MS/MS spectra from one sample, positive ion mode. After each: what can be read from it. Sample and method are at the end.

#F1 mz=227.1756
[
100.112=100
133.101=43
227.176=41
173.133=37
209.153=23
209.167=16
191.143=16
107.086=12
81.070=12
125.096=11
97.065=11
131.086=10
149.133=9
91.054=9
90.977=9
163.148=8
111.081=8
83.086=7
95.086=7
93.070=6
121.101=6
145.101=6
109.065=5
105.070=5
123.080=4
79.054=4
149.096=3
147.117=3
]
Tentative composition C12H23N2O2+. RT = 8.2 min.
Peaks: m/z 81.070 C6H9+; m/z 83.086 C6H11+; m/z 91.054 C7H7+; m/z 93.070 C7H9+; m/z 95.086 C7H11+; m/z 97.065 C6H9O+; m/z 100.112 C6H14N+; m/z 105.070 C8H9+; m/z 107.086 C8H11+; m/z 109.065 C7H9O+; m/z 111.081 C7H11O+; m/z 121.101 C9H13+; m/z 125.096 C8H13O+; m/z 131.086 C10H11+ loss of C2H12N2O2; m/z 133.101 C10H13+ loss of C2H10N2O2; m/z 145.101 C11H13+ loss of CH10N2O2; m/z 149.133 C11H17+ loss of CH6N2O2; m/z 227.176 precursor

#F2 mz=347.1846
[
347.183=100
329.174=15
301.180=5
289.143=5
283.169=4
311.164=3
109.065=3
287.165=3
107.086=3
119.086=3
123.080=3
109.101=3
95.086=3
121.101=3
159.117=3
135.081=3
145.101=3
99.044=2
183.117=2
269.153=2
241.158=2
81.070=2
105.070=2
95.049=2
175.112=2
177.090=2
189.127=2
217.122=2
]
Neutral losses: H2O to 329.174, 2 H2O to 311.164, CH2O2 to 301.180, CH2O2 + H2O to 283.169. Fragments with one fitting formula: 159.117 C12H15+, 145.101 C11H13+, 135.081 C9H11O+, 121.101 C9H13+, 119.086 C9H11+, 109.101 C8H13+, 109.065 C7H9O+, 107.086 C8H11+, 105.070 C8H9+, 99.044 C5H7O2+, 95.086 C7H11+, 95.049 C6H7O+, 81.070 C6H9+. Tentative formulas, best first: C15H28ClN4O3+, score 0.21. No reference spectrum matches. RT = 8.2 min

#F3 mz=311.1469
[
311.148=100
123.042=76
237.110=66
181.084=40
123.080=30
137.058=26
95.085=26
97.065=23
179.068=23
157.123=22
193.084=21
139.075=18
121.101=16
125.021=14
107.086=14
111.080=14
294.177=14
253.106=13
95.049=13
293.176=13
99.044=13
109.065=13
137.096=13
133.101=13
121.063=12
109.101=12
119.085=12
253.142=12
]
Tentative composition C14H24NaO6+. RT = 8.3 min.
Peaks: m/z 95.049 C6H7O+; m/z 95.085 C7H11+; m/z 97.065 C6H9O+; m/z 99.044 C5H7O2+; m/z 107.086 C8H11+; m/z 109.065 C7H9O+; m/z 109.101 C8H13+; m/z 111.080 C7H11O+; m/z 119.085 C9H11+; m/z 121.063 C6H10NaO+; m/z 121.101 C9H13+; m/z 123.042 C5H8NaO2+; m/z 125.021 C4H6NaO3+; m/z 133.101 C10H13+; m/z 137.058 C6H10NaO2+; m/z 137.096 C9H13O+; m/z 139.075 C8H11O2+; m/z 157.123 C9H17O2+; m/z 179.068 C8H12NaO3+; m/z 181.084 C8H14NaO3+; m/z 193.084 C9H14NaO3+; m/z 237.110 C11H18NaO4+ loss of C3H6O2; m/z 253.106 C11H18NaO5+ loss of C3H6O; m/z 253.142 C12H22NaO4+ loss of C2H2O2; m/z 311.148 precursor

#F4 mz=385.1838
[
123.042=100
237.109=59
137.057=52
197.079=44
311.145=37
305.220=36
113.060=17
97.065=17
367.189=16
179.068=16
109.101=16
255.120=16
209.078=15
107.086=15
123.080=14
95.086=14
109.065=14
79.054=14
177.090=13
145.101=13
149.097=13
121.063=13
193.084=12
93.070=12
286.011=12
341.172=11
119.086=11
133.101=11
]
Tentative composition C17H30NaO8+. RT = 8.3 min.
Peaks: m/z 79.054 C6H7+; m/z 93.070 C7H9+; m/z 95.086 C7H11+; m/z 97.065 C6H9O+; m/z 107.086 C8H11+; m/z 109.065 C7H9O+; m/z 109.101 C8H13+; m/z 113.060 C6H9O2+; m/z 119.086 C9H11+; m/z 121.063 C6H10NaO+; m/z 123.042 C5H8NaO2+; m/z 133.101 C10H13+; m/z 137.057 C6H10NaO2+; m/z 145.101 C11H13+; m/z 149.097 C10H13O+; m/z 177.090 C9H14NaO2+; m/z 179.068 C8H12NaO3+; m/z 193.084 C9H14NaO3+; m/z 197.079 C8H14NaO4+; m/z 209.078 C9H14NaO4+; m/z 237.109 C11H18NaO4+; m/z 255.120 C11H20NaO5+

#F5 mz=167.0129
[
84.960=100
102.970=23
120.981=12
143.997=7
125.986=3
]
Likely inorganic or metal-containing ion. RT = 8.3 min

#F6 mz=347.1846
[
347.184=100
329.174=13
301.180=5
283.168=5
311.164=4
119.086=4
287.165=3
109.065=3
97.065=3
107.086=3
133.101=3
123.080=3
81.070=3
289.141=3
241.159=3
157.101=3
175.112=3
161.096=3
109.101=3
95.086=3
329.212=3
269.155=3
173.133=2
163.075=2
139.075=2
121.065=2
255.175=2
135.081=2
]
Neutral losses: H2O to 329.174, 2 H2O to 311.164, CH2O2 to 301.180, CH2O2 + H2O to 283.168. Fragments with one fitting formula: 173.133 C13H17+, 157.101 C12H13+, 139.075 C8H11O2+, 135.081 C9H11O+, 133.101 C10H13+, 121.065 C8H9O+, 119.086 C9H11+, 109.101 C8H13+, 109.065 C7H9O+, 107.086 C8H11+, 97.065 C6H9O+, 95.086 C7H11+, 81.070 C6H9+. Formula: undetermined. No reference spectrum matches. RT = 8.3 min

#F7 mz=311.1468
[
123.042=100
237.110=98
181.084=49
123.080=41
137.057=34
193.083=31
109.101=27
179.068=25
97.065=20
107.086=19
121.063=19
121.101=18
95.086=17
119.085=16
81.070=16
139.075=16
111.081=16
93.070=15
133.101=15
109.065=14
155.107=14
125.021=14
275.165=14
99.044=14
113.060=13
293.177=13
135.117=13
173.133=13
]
Fragments with one fitting formula: 173.133 C13H17+, 155.107 C9H15O2+, 135.117 C10H15+, 133.101 C10H13+, 121.101 C9H13+, 119.085 C9H11+, 113.060 C6H9O2+, 111.081 C7H11O+, 109.101 C8H13+, 109.065 C7H9O+, 107.086 C8H11+, 99.044 C5H7O2+, 97.065 C6H9O+, 95.086 C7H11+, 93.070 C7H9+, 81.070 C6H9+. Tentative formulas, best first: C14H24NaO6+, score 0.15. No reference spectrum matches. RT = 8.4 min

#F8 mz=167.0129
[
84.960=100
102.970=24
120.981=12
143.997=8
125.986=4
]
Likely inorganic or metal-containing ion. RT = 8.4 min

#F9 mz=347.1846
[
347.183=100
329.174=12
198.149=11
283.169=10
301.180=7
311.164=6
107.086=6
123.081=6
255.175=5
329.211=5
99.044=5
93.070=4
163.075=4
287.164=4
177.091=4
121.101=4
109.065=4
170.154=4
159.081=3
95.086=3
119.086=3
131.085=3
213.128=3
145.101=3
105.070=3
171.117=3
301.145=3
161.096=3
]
Neutral losses: H2O to 329.174, 2 H2O to 311.164, CH2O2 to 301.180, CH2O2 + H2O to 283.169. Fragments with one fitting formula: 171.117 C13H15+, 170.154 C10H20NO+, 131.085 C10H11+, 121.101 C9H13+, 119.086 C9H11+, 109.065 C7H9O+, 107.086 C8H11+, 105.070 C8H9+, 99.044 C5H7O2+, 95.086 C7H11+, 93.070 C7H9+. Tentative formulas, best first: C15H28ClN4O3+, score 0.22. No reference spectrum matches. RT = 8.4 min

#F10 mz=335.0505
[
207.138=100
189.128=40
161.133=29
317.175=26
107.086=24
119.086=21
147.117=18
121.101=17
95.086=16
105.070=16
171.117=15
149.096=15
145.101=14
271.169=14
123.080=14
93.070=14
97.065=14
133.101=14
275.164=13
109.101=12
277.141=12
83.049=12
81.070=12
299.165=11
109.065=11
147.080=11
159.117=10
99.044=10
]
Fragments with one fitting formula: 133.101 C10H13+, 121.101 C9H13+, 119.086 C9H11+, 109.101 C8H13+, 109.065 C7H9O+, 107.086 C8H11+, 105.070 C8H9+, 99.044 C5H7O2+, 97.065 C6H9O+, 95.086 C7H11+, 93.070 C7H9+, 83.049 C5H7O+, 81.070 C6H9+. Formula: undetermined. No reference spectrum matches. RT = 8.5 min

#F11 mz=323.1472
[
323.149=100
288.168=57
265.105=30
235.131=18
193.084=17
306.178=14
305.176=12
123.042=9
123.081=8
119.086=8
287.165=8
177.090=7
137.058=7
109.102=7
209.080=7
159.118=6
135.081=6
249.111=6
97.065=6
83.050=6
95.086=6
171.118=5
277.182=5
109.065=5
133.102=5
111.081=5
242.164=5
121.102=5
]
Ion C15H24NaO6+, likely [M+Na]+ of C15H24O6; structure open. RT = 8.5 min.
Peaks: m/z 83.050 C5H7O+; m/z 95.086 C7H11+; m/z 97.065 C6H9O+; m/z 109.065 C7H9O+; m/z 109.102 C8H13+; m/z 111.081 C7H11O+; m/z 119.086 C9H11+; m/z 121.102 C9H13+; m/z 123.042 C5H8NaO2+; m/z 133.102 C10H13+; m/z 135.081 C9H11O+; m/z 137.058 C6H10NaO2+; m/z 159.118 C12H15+; m/z 171.118 C13H15+; m/z 193.084 C9H14NaO3+; m/z 209.080 C9H14NaO4+; m/z 235.131 C12H20NaO3+ loss of C3H4O3; m/z 249.111 C14H17O4+ loss of CH7NaO2; m/z 265.105 C12H18NaO5+ loss of C3H6O; m/z 323.149 precursor

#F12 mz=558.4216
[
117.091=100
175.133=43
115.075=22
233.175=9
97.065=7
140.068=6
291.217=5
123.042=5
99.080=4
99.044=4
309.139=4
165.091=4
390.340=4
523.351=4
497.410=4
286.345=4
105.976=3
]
[M+NH4]+ of C27H56O10; best candidate, uncertain: PPG (9), CC(O)COC(C)COC(C)COC(C)COC(C)COC(C)COC(C)COC(C)COC(C)CO. RT = 8.5 min.
Peaks: m/z 97.065 C6H9O+; m/z 99.044 C5H7O2+; m/z 99.080 C6H11O+; m/z 115.075 C6H11O2+; m/z 117.091 C6H13O2+; m/z 175.133 C9H19O3+; m/z 233.175 C12H25O4+; m/z 291.217 C15H31O5+
Chance of each structure for C27H56O10 [M+NH4]+: PPG (9), CC(O)COC(C)COC(C)COC(C)COC(C)COC(C)COC(C)COC(C)COC(C)CO (0.65); none of these (0.35)

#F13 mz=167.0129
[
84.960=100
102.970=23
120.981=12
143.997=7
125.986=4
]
Likely inorganic or metal-containing ion. RT = 8.5 min

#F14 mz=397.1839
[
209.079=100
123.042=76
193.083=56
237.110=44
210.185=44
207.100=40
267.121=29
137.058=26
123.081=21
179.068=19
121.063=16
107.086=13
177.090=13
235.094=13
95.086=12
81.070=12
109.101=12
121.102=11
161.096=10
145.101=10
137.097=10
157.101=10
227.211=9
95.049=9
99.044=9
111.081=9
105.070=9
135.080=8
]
Ion C18H30NaO8+, likely [M+Na]+ of C18H30O8; structure open. RT = 8.6 min.
Peaks: m/z 81.070 C6H9+; m/z 95.049 C6H7O+; m/z 95.086 C7H11+; m/z 99.044 C5H7O2+; m/z 105.070 C8H9+; m/z 107.086 C8H11+; m/z 109.101 C8H13+; m/z 111.081 C7H11O+; m/z 121.063 C6H10NaO+; m/z 121.102 C9H13+; m/z 123.042 C5H8NaO2+; m/z 135.080 C9H11O+; m/z 137.058 C6H10NaO2+; m/z 137.097 C9H13O+; m/z 145.101 C11H13+; m/z 157.101 C12H13+; m/z 161.096 C11H13O+; m/z 177.090 C9H14NaO2+; m/z 179.068 C8H12NaO3+; m/z 193.083 C9H14NaO3+; m/z 207.100 C10H16NaO3+; m/z 209.079 C9H14NaO4+; m/z 235.094 C11H16NaO4+; m/z 237.110 C11H18NaO4+; m/z 267.121 C12H20NaO5+

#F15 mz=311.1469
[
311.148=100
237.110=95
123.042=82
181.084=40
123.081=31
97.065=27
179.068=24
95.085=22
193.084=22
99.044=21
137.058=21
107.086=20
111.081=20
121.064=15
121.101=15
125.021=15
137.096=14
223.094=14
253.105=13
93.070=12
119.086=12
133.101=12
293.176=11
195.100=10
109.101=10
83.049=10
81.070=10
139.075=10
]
Tentative composition C14H24NaO6+. RT = 8.6 min.
Peaks: m/z 81.070 C6H9+; m/z 83.049 C5H7O+; m/z 93.070 C7H9+; m/z 95.085 C7H11+; m/z 97.065 C6H9O+; m/z 99.044 C5H7O2+; m/z 107.086 C8H11+; m/z 109.101 C8H13+; m/z 111.081 C7H11O+; m/z 119.086 C9H11+; m/z 121.064 C6H10NaO+; m/z 121.101 C9H13+; m/z 123.042 C5H8NaO2+; m/z 125.021 C4H6NaO3+; m/z 133.101 C10H13+; m/z 137.058 C6H10NaO2+; m/z 137.096 C9H13O+; m/z 139.075 C8H11O2+; m/z 179.068 C8H12NaO3+; m/z 181.084 C8H14NaO3+; m/z 193.084 C9H14NaO3+; m/z 195.100 C9H16NaO3+; m/z 223.094 C10H16NaO4+ loss of C4H8O2; m/z 237.110 C11H18NaO4+ loss of C3H6O2; m/z 253.105 C11H18NaO5+ loss of C3H6O; m/z 311.148 precursor

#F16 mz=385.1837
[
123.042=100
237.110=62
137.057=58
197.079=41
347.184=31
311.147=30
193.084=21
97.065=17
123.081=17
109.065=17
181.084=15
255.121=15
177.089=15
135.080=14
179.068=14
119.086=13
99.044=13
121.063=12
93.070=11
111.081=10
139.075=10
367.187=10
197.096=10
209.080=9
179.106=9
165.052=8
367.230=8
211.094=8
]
Tentative composition C17H30NaO8+. RT = 8.6 min.
Peaks: m/z 93.070 C7H9+; m/z 97.065 C6H9O+; m/z 99.044 C5H7O2+; m/z 109.065 C7H9O+; m/z 111.081 C7H11O+; m/z 119.086 C9H11+; m/z 121.063 C6H10NaO+; m/z 123.042 C5H8NaO2+; m/z 135.080 C9H11O+; m/z 137.057 C6H10NaO2+; m/z 139.075 C8H11O2+; m/z 165.052 C7H10NaO3+; m/z 177.089 C9H14NaO2+; m/z 179.068 C8H12NaO3+; m/z 179.106 C11H15O2+; m/z 181.084 C8H14NaO3+; m/z 193.084 C9H14NaO3+; m/z 197.079 C8H14NaO4+; m/z 197.096 C14H13O+; m/z 211.094 C9H16NaO4+; m/z 237.110 C11H18NaO4+; m/z 255.121 C11H20NaO5+; m/z 311.147 C14H24NaO6+ loss of C3H6O2

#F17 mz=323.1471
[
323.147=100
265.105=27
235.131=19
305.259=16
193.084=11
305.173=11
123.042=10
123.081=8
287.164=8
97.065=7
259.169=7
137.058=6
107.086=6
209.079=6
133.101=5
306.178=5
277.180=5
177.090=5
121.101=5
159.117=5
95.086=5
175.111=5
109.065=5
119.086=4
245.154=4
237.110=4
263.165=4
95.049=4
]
Ion C15H24NaO6+, likely [M+Na]+ of C15H24O6; structure open. RT = 8.6 min.
Peaks: m/z 95.049 C6H7O+; m/z 95.086 C7H11+; m/z 97.065 C6H9O+; m/z 107.086 C8H11+; m/z 109.065 C7H9O+; m/z 119.086 C9H11+; m/z 121.101 C9H13+; m/z 123.042 C5H8NaO2+; m/z 133.101 C10H13+; m/z 137.058 C6H10NaO2+; m/z 159.117 C12H15+; m/z 175.111 C12H15O+; m/z 177.090 C9H14NaO2+; m/z 193.084 C9H14NaO3+; m/z 209.079 C9H14NaO4+; m/z 235.131 C12H20NaO3+ loss of C3H4O3; m/z 237.110 C11H18NaO4+ loss of C4H6O2; m/z 265.105 C12H18NaO5+ loss of C3H6O; m/z 323.147 precursor

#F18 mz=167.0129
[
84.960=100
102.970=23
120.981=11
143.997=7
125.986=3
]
Likely inorganic or metal-containing ion. RT = 8.7 min

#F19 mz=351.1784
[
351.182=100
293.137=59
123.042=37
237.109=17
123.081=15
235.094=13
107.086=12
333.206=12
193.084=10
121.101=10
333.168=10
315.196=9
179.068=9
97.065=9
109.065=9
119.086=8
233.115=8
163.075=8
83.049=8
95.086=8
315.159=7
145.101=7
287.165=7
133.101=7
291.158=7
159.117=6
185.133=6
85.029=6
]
Neutral losses: H2O to 333.168, C2H4O2 to 291.158. Fragments with one fitting formula: 159.117 C12H15+, 145.101 C11H13+, 133.101 C10H13+, 121.101 C9H13+, 119.086 C9H11+, 109.065 C7H9O+, 107.086 C8H11+, 97.065 C6H9O+, 95.086 C7H11+, 85.029 C4H5O2+, 83.049 C5H7O+. Tentative formulas, best first: C17H28NaO6+, score 0.38. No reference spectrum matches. RT = 8.7 min

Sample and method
Source given for the study: environmental samples
MS platform: Q Exactive
Extract: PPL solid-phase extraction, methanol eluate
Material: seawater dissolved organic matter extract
Setting: dark incubation experiment
Study: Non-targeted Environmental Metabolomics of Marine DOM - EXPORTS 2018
